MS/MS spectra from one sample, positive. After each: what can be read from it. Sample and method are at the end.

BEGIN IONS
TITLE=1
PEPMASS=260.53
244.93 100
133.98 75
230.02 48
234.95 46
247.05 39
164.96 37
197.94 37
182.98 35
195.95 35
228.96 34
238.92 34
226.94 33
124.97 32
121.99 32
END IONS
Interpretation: Reads as inorganic or metal-containing ion. Confidence 0.65. It comes off at 12.0 min.

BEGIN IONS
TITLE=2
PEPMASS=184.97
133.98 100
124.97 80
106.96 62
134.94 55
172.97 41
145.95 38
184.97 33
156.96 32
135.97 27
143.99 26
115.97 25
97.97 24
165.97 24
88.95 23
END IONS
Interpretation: Reads as inorganic or metal-containing ion. Confidence 0.65. It comes off at 12.5 min.

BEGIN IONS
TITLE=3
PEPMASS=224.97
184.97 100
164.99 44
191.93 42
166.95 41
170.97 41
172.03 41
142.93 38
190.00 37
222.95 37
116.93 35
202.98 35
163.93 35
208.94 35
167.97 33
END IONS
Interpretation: Reads as inorganic or metal-containing ion. Confidence 0.65. It comes off at 10.6 min.

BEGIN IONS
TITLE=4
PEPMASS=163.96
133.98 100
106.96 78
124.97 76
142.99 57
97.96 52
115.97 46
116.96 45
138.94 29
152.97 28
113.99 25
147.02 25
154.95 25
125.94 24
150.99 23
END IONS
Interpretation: Reads as inorganic or metal-containing ion. Confidence 0.65. It comes off at 11.5 min.

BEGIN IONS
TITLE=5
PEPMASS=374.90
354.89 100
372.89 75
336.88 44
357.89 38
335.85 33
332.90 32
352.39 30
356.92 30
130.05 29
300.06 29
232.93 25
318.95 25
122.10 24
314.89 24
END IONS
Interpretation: Reads as inorganic or metal-containing ion. Confidence 0.65. It comes off at 12.0 min.

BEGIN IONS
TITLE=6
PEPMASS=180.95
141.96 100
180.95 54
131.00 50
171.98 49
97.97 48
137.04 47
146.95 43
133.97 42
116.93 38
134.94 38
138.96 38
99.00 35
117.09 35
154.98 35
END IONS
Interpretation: Reads as inorganic or metal-containing ion. Confidence 0.65. It comes off at 11.6 min.

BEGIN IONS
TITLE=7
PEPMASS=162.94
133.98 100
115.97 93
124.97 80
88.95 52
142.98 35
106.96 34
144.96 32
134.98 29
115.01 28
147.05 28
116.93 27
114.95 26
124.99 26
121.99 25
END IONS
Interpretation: Reads as inorganic or metal-containing ion. Confidence 0.65. It comes off at 11.1 min.

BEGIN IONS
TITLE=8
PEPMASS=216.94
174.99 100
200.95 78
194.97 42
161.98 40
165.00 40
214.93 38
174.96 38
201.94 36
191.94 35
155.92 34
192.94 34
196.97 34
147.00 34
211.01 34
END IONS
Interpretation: Reads as inorganic or metal-containing ion. Confidence 0.65. It comes off at 11.7 min.

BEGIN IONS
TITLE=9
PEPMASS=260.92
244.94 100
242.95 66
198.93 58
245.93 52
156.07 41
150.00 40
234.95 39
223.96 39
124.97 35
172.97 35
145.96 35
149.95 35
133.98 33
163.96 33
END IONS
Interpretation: Reads as inorganic or metal-containing ion. Confidence 0.65. It comes off at 11.6 min.

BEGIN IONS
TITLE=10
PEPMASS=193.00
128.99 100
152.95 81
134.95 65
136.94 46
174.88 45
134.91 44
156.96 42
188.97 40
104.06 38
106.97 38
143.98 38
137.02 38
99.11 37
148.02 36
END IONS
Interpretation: Reads as inorganic or metal-containing ion. Confidence 0.65. It comes off at 11.3 min.

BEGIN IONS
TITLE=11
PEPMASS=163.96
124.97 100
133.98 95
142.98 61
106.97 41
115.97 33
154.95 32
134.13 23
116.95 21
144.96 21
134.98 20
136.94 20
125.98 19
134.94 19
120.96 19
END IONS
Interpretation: Reads as inorganic or metal-containing ion. Confidence 0.65. It comes off at 12.8 min.

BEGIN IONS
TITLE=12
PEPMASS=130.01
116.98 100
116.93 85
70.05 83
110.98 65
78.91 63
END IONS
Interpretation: Reads as inorganic or metal-containing ion. Confidence 0.65. It comes off at 11.4 min.

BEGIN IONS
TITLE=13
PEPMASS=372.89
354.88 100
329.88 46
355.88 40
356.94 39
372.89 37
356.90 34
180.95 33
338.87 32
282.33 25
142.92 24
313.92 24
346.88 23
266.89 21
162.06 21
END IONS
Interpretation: Reads as inorganic or metal-containing ion. Confidence 0.65. It comes off at 11.6 min.

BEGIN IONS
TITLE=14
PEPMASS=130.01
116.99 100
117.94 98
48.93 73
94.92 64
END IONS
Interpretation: Reads as inorganic or metal-containing ion. Confidence 0.65. It comes off at 12.0 min.

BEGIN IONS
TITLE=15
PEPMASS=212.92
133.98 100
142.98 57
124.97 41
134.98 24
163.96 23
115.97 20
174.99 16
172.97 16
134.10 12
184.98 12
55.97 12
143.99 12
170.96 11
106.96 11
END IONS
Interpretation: Reads as inorganic or metal-containing ion. Confidence 0.65. It comes off at 11.1 min.

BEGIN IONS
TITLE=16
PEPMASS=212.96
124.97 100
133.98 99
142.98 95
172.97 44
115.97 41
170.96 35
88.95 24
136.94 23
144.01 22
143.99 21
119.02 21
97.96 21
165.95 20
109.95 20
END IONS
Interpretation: Reads as inorganic or metal-containing ion. Confidence 0.65. It comes off at 12.8 min.

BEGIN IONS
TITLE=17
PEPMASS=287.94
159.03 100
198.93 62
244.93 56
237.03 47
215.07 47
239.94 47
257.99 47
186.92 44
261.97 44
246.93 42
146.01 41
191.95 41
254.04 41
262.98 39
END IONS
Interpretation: Reads as inorganic or metal-containing ion. Confidence 0.65. It comes off at 11.8 min.

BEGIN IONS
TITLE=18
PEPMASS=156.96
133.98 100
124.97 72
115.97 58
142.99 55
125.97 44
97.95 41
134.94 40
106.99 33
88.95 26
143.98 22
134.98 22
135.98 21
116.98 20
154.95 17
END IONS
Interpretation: Reads as inorganic or metal-containing ion. Confidence 0.65. It comes off at 12.6 min.

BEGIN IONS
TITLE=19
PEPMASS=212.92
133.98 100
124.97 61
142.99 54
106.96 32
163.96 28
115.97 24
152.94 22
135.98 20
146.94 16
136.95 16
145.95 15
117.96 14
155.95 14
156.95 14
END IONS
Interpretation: Reads as inorganic or metal-containing ion. Confidence 0.65. It comes off at 12.3 min.

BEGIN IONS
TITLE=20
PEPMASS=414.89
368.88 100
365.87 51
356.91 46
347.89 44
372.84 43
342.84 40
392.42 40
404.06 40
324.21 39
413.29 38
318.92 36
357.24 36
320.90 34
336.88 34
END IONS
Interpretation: Reads as inorganic or metal-containing ion. Confidence 0.65. It comes off at 10.8 min.

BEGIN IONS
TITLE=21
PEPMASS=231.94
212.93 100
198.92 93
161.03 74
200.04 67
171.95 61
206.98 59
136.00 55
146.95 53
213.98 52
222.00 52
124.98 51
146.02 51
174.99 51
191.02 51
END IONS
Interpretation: Reads as inorganic or metal-containing ion. Confidence 0.65. It comes off at 12.2 min.

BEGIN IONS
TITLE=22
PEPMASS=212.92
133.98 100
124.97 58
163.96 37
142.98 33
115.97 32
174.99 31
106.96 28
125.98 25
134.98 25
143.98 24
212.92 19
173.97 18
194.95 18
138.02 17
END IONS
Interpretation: Reads as inorganic or metal-containing ion. Confidence 0.65. It comes off at 11.5 min.

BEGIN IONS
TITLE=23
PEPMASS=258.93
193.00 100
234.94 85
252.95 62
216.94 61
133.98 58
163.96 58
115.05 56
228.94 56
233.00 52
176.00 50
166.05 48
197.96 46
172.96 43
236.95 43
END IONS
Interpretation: Reads as inorganic or metal-containing ion. Confidence 0.65. It comes off at 10.8 min.

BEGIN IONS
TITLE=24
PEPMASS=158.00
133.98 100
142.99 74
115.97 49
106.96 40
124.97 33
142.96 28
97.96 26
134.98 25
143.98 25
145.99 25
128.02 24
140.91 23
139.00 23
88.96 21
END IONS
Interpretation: Reads as inorganic or metal-containing ion. Confidence 0.65. It comes off at 12.1 min.

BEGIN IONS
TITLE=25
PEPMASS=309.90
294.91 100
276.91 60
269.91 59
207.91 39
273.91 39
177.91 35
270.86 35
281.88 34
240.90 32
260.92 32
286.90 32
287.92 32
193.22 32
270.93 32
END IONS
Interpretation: Reads as inorganic or metal-containing ion. Confidence 0.65. It comes off at 11.0 min.

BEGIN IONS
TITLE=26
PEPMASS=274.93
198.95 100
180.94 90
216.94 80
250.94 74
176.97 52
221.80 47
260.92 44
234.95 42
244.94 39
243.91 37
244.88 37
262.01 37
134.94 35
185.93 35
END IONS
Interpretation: Reads as inorganic or metal-containing ion. Confidence 0.65. It comes off at 11.6 min.

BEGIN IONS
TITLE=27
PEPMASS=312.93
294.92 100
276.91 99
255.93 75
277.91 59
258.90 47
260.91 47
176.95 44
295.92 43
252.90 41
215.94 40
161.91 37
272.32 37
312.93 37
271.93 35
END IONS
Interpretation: Reads as inorganic or metal-containing ion. Confidence 0.65. It comes off at 12.2 min.

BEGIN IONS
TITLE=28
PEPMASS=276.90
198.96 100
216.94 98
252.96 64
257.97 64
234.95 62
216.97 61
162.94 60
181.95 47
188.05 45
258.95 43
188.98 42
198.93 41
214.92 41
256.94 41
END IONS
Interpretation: Reads as inorganic or metal-containing ion. Confidence 0.65. It comes off at 10.8 min.

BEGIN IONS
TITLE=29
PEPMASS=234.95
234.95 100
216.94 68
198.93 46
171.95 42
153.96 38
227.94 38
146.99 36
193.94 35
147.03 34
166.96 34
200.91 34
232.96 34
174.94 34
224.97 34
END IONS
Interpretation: Reads as inorganic or metal-containing ion. Confidence 0.65. It comes off at 11.1 min.

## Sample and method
Sample origin: Mus musculus
MS platform: maXis
Material: brain
Study: Autism MIA mouse model 20140808
Tags: proteomics
